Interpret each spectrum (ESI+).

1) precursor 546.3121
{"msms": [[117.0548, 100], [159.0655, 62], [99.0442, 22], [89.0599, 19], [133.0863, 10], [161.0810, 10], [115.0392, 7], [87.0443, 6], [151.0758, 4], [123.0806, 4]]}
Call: Likely formula C23H44O13 ([M+NH4]+, ion C23H48NO13+). tR 5.4 min.
Annotated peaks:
  87.0443 C4H7O2+
  89.0599 C4H9O2+
  99.0442 C5H7O2+
  115.0392 C5H7O3+
  117.0548 C5H9O3+
  133.0863 C6H13O3+
  151.0758 C9H11O2+
  159.0655 C7H11O4+
  161.0810 C7H13O4+

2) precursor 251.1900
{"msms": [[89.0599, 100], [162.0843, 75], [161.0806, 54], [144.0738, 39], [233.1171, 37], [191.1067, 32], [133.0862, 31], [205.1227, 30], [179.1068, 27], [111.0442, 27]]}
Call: Unassigned. tR 5.7 min.

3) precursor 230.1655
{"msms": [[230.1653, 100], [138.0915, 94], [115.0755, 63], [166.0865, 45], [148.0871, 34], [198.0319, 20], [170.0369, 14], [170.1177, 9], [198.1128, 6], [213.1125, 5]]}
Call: Low-mass fragments fit 148.0871 C8H10N3+. tR 6.0 min.

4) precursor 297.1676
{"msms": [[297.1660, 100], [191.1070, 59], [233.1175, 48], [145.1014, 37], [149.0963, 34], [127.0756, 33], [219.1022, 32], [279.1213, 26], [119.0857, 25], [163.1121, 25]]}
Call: Likely formula C14H26O5 ([M+Na]+, ion C14H26NaO5+). This ion alone may not settle the call. tR 6.0 min.
Annotated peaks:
  119.0857 C9H11+
  127.0756 C7H11O2+
  145.1014 C11H13+
  149.0963 C10H13O+
  163.1121 C11H15O+
  191.1070 C12H15O2+
  297.1660 C14H26NaO5+ (precursor)

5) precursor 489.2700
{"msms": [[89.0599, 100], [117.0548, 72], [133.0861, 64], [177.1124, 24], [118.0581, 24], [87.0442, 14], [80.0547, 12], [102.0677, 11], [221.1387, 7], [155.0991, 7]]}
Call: Likely formula C12H20O5 ([2M+H]+, ion C24H41O10+). This ion alone may not settle the call. tR 5.5 min.
Annotated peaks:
  87.0442 C4H7O2+
  89.0599 C4H9O2+
  117.0548 C5H9O3+
  133.0861 C6H13O3+
  177.1124 C8H17O4+
  221.1387 C10H21O5+

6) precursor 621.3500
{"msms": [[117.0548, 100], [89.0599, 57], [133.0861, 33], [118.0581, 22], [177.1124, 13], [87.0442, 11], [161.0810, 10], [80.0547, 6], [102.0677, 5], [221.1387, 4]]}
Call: Low-mass fragments fit 161.0810 C7H13O4+, 133.0861 C6H13O3+, 117.0548 C5H9O3+, 89.0599 C4H9O2+, 87.0442 C4H7O2+. tR 5.9 min.

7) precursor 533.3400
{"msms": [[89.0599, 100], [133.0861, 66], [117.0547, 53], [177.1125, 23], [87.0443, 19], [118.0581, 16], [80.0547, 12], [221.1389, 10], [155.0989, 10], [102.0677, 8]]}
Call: Low-mass fragments fit 133.0861 C6H13O3+, 117.0547 C5H9O3+, 89.0599 C4H9O2+, 87.0443 C4H7O2+. tR 5.6 min.

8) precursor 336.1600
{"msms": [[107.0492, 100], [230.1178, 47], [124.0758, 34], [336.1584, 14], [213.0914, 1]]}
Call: [M+H]+ of C21H21NO3; a weak lead is 2-[[bis[(2-hydroxyphenyl)methyl]amino]methyl]phenol, Oc1ccccc1CN(Cc1ccccc1O)Cc1ccccc1O or something close to it. tR 5.8 min.
Annotated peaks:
  107.0492 C7H7O+
  124.0758 C7H10NO+
  230.1178 C14H16NO2+
  336.1584 C21H22NO3+ (precursor)
Candidates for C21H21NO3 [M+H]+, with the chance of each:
  2-[[bis[(2-hydroxyphenyl)methyl]amino]methyl]phenol, Oc1ccccc1CN(Cc1ccccc1O)Cc1ccccc1O (0.29)
  not listed (0.71)

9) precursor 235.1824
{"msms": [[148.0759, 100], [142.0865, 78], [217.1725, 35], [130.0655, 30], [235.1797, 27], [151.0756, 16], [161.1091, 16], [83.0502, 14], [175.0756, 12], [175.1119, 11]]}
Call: Tentative composition C12H28O2P+. A better scan would help confirm this. Some main peaks are unassigned, so the spectrum may be mixed. tR 6.0 min.

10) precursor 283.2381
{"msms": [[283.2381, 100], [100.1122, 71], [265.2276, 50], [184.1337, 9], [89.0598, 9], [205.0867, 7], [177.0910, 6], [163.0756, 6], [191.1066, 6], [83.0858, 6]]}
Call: The ion is C16H31N2O2+. A better scan would help confirm this. tR 5.5 min.
Annotated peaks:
  83.0858 C6H11+
  100.1122 C6H14N+
  184.1337 C10H18NO2+
  265.2276 C16H29N2O+
  283.2381 C16H31N2O2+ (precursor)

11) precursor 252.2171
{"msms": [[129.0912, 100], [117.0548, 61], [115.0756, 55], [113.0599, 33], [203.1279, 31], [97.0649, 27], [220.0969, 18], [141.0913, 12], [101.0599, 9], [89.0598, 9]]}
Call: Likely formula C12H26O4 ([M+NH4]+, ion C12H30NO4+). A better scan would help confirm this. tR 5.3 min.
Annotated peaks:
  89.0598 C4H9O2+
  97.0649 C6H9O+
  101.0599 C5H9O2+
  113.0599 C6H9O2+
  115.0756 C6H11O2+
  117.0548 C5H9O3+
  129.0912 C7H13O2+

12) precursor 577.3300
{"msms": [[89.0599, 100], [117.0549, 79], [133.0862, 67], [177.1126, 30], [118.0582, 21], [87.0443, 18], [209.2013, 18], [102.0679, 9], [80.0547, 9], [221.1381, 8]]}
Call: Low-mass fragments fit 133.0862 C6H13O3+, 117.0549 C5H9O3+, 89.0599 C4H9O2+, 87.0443 C4H7O2+. tR 5.8 min.

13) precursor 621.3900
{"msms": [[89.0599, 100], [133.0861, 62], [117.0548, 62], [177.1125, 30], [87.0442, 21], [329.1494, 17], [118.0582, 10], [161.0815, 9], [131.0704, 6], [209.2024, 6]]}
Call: Tentative composition C27H58NO14+. What was isolated is the M+1 isotope of that ion. tR 5.9 min.

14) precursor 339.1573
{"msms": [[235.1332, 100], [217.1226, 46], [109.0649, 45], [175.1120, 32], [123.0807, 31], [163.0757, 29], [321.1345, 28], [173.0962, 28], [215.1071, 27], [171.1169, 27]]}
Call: Tentative composition C19H24NaO4+. This ion alone may not settle the call. tR 5.5 min.
Annotated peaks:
  109.0649 C7H9O+
  123.0807 C8H11O+
  163.0757 C10H11O2+
  171.1169 C13H15+
  173.0962 C12H13O+
  175.1120 C12H15O+
  215.1071 C14H15O2+
  217.1226 C14H17O2+
  235.1332 C14H19O3+

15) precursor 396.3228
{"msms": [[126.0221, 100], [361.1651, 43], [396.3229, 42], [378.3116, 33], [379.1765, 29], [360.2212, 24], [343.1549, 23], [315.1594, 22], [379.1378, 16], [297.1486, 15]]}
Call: The ion is C22H42N3O3+. A better scan would help confirm this. Some main peaks are unassigned, so the spectrum may be mixed. tR 5.9 min.

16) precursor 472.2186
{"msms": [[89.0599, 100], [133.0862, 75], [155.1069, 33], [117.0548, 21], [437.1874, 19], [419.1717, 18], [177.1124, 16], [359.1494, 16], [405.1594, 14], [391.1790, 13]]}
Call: Likely formula C22H30O10 ([M+NH4]+, ion C22H34NO10+). tR 5.8 min.
Annotated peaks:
  89.0599 C4H9O2+
  117.0548 C5H9O3+
  133.0862 C6H13O3+
  155.1069 C9H15O2+
  177.1124 C8H17O4+
  359.1494 C20H23O6+
  419.1717 C22H27O8+

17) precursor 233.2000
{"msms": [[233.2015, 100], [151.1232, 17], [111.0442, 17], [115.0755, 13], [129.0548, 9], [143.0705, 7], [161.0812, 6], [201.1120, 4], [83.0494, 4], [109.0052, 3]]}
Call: Low-mass fragments fit 151.1232 C9H15N2+. tR 5.9 min.

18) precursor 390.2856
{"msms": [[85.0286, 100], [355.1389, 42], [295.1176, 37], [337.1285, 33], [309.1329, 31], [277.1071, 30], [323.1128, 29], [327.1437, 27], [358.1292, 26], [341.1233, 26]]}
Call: Low-mass fragments fit 85.0286 C4H5O2+. tR 5.4 min.

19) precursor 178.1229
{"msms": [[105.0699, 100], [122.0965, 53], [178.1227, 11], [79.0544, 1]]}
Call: Likely formula C11H15NO ([M+H]+, ion C11H16NO+). tR 5.9 min.
Annotated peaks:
  105.0699 C8H9+
  122.0965 C8H12N+
  178.1227 C11H16NO+ (precursor)
Candidates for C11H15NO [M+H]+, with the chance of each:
  N-Phenethylpropionamide, CCC(=O)NCCc1ccccc1 (0.31)
  not listed (0.69)

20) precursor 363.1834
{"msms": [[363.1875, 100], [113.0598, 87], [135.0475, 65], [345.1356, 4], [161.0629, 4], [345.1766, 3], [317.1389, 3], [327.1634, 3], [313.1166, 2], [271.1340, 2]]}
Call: Low-mass fragments fit 113.0598 C6H9O2+. Tentative formulas, best first: C17H31O6S+ 0.12. tR 5.3 min.

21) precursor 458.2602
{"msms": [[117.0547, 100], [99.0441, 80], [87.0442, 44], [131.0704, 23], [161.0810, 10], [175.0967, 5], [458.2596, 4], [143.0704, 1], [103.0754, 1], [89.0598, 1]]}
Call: [M+NH4]+ of C19H36O11; a weak lead is COC(=O)CCOCCOCCOCCOCCOCCOCCOCC(=O)OC or something close to it. tR 5.6 min.
Annotated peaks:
  87.0442 C4H7O2+
  99.0441 C5H7O2+
  117.0547 C5H9O3+
  131.0704 C6H11O3+
  161.0810 C7H13O4+
  175.0967 C8H15O4+
  458.2596 C19H40NO11+ (precursor)
Candidates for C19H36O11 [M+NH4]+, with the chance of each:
  COC(=O)CCOCCOCCOCCOCCOCCOCCOCCC(=O)O (0.22)
  COC(=O)CCOCCOCCOCCOCCOCCOCCOCC(=O)OC (0.14)
  not listed (0.64)

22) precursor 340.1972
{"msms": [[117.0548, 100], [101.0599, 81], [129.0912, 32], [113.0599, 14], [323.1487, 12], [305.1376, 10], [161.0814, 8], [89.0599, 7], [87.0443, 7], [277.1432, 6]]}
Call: Likely formula C14H26O8 ([M+NH4]+, ion C14H30NO8+). tR 5.6 min.
Annotated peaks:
  87.0443 C4H7O2+
  89.0599 C4H9O2+
  101.0599 C5H9O2+
  113.0599 C6H9O2+
  117.0548 C5H9O3+
  129.0912 C7H13O2+
  161.0814 C7H13O4+
Candidates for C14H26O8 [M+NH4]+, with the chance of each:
  COC(=O)COCCOCCOCCOCCOCC(C)=O (in silico) (0.13)
  COC(=O)CCOCCOCCOCCOCCC(=O)OC (0.03)
  O=CCCOCCOCCOCCOCCOCCC(=O)O (0.03)
  not listed (0.81)

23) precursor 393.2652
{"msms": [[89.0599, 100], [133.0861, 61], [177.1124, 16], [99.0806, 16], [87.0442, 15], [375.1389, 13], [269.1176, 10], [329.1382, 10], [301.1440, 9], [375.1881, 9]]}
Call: Tentative composition C23H37O5+. tR 5.8 min.
Annotated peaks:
  87.0442 C4H7O2+
  99.0806 C6H11O+

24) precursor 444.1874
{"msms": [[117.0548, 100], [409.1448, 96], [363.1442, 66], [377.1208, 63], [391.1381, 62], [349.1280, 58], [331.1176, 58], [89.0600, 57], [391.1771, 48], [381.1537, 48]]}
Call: Likely formula C20H26O10 ([M+NH4]+, ion C20H30NO10+). tR 5.6 min.
Annotated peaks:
  89.0600 C4H9O2+
  117.0548 C5H9O3+
  331.1176 C18H19O6+
  349.1280 C18H21O7+
  363.1442 C19H23O7+
  381.1537 C19H25O8+
  391.1381 C20H23O8+

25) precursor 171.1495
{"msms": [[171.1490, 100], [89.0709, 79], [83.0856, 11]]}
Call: Likely formula C9H18N2O ([M+H]+, ion C9H19N2O+). tR 5.5 min.
Annotated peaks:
  83.0856 C6H11+
  89.0709 C3H9N2O+
  171.1490 C9H19N2O+ (precursor)
Candidates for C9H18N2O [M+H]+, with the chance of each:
  2-amino-N-cyclohexylpropanamide, CC(N)C(=O)NC1CCCCC1 (0.08)
  2-(methylamino)-N-(1-methylcyclopentyl)acetamide, CNCC(=O)NC1(C)CCCC1 (0.04)
  1-Cyclohexyl-3-ethylurea, CCNC(=O)NC1CCCCC1 (0.04)
  not listed (0.84)

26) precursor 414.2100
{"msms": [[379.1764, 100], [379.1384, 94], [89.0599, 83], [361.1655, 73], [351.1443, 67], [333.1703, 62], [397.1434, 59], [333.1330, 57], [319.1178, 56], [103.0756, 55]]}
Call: Low-mass fragments fit 103.0756 C5H11O2+, 89.0599 C4H9O2+. tR 5.7 min.

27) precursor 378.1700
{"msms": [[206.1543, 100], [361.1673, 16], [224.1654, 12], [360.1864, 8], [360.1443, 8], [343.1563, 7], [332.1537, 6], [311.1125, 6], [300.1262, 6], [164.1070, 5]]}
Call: Low-mass fragments fit 164.1070 C10H14NO+. Tentative formulas, best first: C23H24NO4+ 0.65; C15H28N3O6S+ 0.09. tR 5.7 min.

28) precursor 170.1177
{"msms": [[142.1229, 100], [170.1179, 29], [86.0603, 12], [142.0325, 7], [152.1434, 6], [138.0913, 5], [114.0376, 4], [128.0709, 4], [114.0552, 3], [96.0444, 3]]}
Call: [M+H-H2O]+ of C9H17NO3; a weak lead is 6-oxo-6-(propylamino)hexanoic acid, CCCNC(=O)CCCCC(=O)O or something close to it. tR 5.4 min.
Annotated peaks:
  86.0603 C4H8NO+
  138.0913 C8H12NO+
  142.1229 C8H16NO+
  170.1179 C9H16NO2+ (precursor)
Candidates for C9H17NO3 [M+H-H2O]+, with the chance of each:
  6-oxo-6-(propylamino)hexanoic acid, CCCNC(=O)CCCCC(=O)O (0.39)
  not listed (0.61)

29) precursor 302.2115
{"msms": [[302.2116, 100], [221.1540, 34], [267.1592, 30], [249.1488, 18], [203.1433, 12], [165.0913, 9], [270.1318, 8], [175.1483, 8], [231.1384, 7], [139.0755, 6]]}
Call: Low-mass fragments fit 165.0913 C10H13O2+, 139.0755 C8H11O2+. tR 5.7 min.

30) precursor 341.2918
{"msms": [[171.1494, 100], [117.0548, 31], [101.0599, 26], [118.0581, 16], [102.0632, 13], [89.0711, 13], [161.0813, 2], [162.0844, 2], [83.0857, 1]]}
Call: Tentative composition C18H37N4O2+. tR 5.6 min.
Annotated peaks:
  89.0711 C3H9N2O+
  101.0599 C5H9O2+
  171.1494 C9H19N2O+

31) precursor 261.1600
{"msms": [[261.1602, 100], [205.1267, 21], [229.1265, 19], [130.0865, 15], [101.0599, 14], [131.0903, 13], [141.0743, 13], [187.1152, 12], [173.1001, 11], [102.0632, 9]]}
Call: Tentative composition C15H21N2O2+. This ion alone may not settle the call. tR 5.3 min.

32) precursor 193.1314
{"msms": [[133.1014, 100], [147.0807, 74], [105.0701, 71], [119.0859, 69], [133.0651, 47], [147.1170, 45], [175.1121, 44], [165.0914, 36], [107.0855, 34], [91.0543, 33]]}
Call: Unassigned. tR 5.6 min.

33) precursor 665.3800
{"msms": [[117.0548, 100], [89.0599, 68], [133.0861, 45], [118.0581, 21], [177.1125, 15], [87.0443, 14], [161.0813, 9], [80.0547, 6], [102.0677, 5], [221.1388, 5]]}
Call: Tentative composition C28H58NO16+. What was isolated is the M+1 isotope of that ion. tR 6.0 min.

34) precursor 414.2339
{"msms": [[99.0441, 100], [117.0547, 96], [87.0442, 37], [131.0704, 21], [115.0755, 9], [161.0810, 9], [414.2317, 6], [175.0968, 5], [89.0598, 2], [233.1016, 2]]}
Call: [M+NH4]+ of C17H32O10; a weak lead is COC(=O)CCOCCOCCOCCOCCOCCOCC(=O)OC or something close to it. tR 5.4 min.
Annotated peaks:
  87.0442 C4H7O2+
  99.0441 C5H7O2+
  115.0755 C6H11O2+
  117.0547 C5H9O3+
  131.0704 C6H11O3+
  161.0810 C7H13O4+
  175.0968 C8H15O4+
  414.2317 C17H36NO10+ (precursor)
Candidates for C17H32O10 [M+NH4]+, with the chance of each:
  COC(=O)CCOCCOCCOCCOCCOCCOCCC(=O)O (0.22)
  COC(=O)CCOCCOCCOCCOCCOCCOCC(=O)OC (0.10)
  not listed (0.68)

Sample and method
Source given for the study: environmental samples
Mass spectrometer: Q Exactive
Study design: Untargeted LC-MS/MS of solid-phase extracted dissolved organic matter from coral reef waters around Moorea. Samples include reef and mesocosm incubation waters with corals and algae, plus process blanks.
Setting: coral reef, Moorea
Material: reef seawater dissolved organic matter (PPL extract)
Extract: solid-phase extraction (PPL)
Study: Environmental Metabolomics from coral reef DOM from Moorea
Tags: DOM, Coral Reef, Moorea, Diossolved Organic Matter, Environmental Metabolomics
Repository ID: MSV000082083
